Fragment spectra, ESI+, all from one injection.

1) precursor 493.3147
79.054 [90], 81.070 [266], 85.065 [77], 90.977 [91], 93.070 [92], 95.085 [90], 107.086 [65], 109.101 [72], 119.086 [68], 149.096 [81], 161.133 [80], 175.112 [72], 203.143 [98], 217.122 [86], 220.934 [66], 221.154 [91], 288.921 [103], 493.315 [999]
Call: Ion formula probably C28H45O7+. This scan alone may not settle the call. tR 5.2 min.

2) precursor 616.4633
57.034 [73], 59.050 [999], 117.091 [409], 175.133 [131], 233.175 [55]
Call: Likely PPG (10), CC(O)COC(C)COC(C)COC(C)COC(C)COC(C)COC(C)COC(C)COC(C)COC(C)CO (C30H62O11, [M+NH4]+). tR 5.2 min.
Possible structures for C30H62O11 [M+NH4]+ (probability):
PPG (10), CC(O)COC(C)COC(C)COC(C)COC(C)COC(C)COC(C)COC(C)COC(C)COC(C)CO 0.81
CC(O)COC(C)COC(C)COC(C)COC(C)COCC(C)OCC(C)OCC(C)OCC(C)OCC(C)O 0.06
not listed 0.13

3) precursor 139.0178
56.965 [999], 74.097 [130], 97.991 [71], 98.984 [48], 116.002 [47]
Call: Reads as inorganic or metal-containing ion. tR 5.2 min.

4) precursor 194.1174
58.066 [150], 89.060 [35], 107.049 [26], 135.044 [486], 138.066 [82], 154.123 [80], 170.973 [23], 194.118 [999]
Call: Precursor loses C3H9N to 135.044. [M]+ of C11H16NO2; best candidate, uncertain: (4-carboxyphenyl)methyl-trimethylazanium, C[N+](C)(C)Cc1ccc(C(=O)O)cc1. tR 5.3 min.
Possible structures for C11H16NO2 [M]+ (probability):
(4-carboxyphenyl)methyl-trimethylazanium, C[N+](C)(C)Cc1ccc(C(=O)O)cc1 0.55
(3-carboxyphenyl)methyl-trimethylazanium, C[N+](C)(C)Cc1cccc(C(=O)O)c1 0.06
not listed 0.39

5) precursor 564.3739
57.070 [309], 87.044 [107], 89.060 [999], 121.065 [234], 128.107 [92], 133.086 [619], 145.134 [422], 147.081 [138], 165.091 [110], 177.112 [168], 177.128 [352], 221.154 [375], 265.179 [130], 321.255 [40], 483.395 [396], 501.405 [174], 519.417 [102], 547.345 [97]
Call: Ion formula probably C28H54NO10+. tR 5.3 min.

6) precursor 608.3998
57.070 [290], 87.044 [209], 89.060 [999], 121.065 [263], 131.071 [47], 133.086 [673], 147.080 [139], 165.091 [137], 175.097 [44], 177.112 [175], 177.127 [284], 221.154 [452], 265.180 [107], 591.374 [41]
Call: Tentatively CCCCc1ccc(OCCOCCOCCOCCOCCOCCOCCOCCOCCOCCO)cc1 or a related isomer (C30H54O11, [M+NH4]+). tR 5.3 min.
Possible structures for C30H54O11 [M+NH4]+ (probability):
CCCCc1ccc(OCCOCCOCCOCCOCCOCCOCCOCCOCCOCCO)cc1 0.24
CC(C)(C)c1ccc(OCCOCCOCCOCCOCCOCCOCCOCCOCCOCCO)cc1 (in silico) 0.09
not listed 0.67

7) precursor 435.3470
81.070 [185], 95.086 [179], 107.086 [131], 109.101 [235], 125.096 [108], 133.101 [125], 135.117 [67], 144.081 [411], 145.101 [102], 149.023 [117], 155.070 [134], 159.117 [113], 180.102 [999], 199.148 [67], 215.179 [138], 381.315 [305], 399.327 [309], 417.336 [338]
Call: Precursor loses H2O to 417.336, 2 H2O to 399.327, 3 H2O to 381.315. Ion formula probably C27H47O4+. tR 5.4 min.

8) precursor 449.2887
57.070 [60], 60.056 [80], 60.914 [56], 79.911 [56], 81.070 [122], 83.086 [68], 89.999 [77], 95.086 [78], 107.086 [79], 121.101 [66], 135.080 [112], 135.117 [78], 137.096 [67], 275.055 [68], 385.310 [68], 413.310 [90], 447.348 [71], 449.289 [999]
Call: Ion formula probably C26H41O6+. tR 5.4 min.
Possible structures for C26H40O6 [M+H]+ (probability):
Lowdenic acid, CCCCCCCCCCC(C)CCCC1(C)C=CC(=C2C(=O)OC(CC(=O)O)C2=O)O1 0.25
not listed 0.75

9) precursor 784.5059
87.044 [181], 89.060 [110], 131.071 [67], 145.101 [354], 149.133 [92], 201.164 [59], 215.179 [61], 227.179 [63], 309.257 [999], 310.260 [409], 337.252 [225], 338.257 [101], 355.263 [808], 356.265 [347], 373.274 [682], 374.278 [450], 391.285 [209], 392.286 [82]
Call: Fragments with one fitting formula: 145.101 C11H13+, 89.060 C4H9O2+, 87.044 C4H7O2+. No confident formula. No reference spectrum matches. tR 5.4 min.

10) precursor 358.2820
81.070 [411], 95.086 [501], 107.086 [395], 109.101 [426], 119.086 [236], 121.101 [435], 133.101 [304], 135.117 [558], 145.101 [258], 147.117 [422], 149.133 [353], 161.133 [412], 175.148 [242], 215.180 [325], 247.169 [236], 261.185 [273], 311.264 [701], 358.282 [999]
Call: Ion formula probably C24H37O2+. The selected precursor is its M+1 isotope peak. tR 5.4 min.

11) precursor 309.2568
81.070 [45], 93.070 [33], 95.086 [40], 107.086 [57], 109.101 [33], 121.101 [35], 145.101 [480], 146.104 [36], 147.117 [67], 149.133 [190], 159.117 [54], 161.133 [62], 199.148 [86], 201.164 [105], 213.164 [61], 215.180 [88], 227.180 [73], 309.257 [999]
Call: Ion formula probably C23H33+. Another ion of the same compound would help confirm this. tR 5.4 min.

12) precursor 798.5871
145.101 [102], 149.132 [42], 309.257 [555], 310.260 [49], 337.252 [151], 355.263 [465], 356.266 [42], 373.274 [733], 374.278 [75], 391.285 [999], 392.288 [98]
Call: [2M+NH4]+ of C24H38O4; best candidate, uncertain: 12-Ketolithocholic acid, CC(CCC(=O)O)C1CCC2C3CCC4CC(O)CCC4(C)C3CC(=O)C12C. Another ion of the same compound would help confirm this. tR 5.4 min.

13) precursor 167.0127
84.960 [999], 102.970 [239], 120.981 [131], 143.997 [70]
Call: Reads as inorganic or metal-containing ion. tR 5.5 min.

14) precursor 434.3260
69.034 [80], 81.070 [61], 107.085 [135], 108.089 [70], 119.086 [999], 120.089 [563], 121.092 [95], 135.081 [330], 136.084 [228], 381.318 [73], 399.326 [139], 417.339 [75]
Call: Ion formula probably C26H44NO4+. This scan alone may not settle the call. tR 5.5 min.

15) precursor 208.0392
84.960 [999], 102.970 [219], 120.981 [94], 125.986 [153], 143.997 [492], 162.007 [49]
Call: Reads as calcium adduct ion (CaC7H10N3O2+). tR 5.6 min.

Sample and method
Organism: Homo sapiens
Instrument: Q Exactive
Study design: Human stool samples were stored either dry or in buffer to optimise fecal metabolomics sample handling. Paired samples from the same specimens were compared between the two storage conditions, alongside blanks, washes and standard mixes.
Preparation in this study: Fecal samples (200 mg in 1 ml) extracted and analysed by C18 reversed-phase UHPLC on a Thermo Q Exactive in positive mode.
Method: C18 RP UHPLC positive, Q Exactive
Treatment: stored in buffer
Material: stool
Study: Neurogerm Core buffer-stored samples.
MassIVE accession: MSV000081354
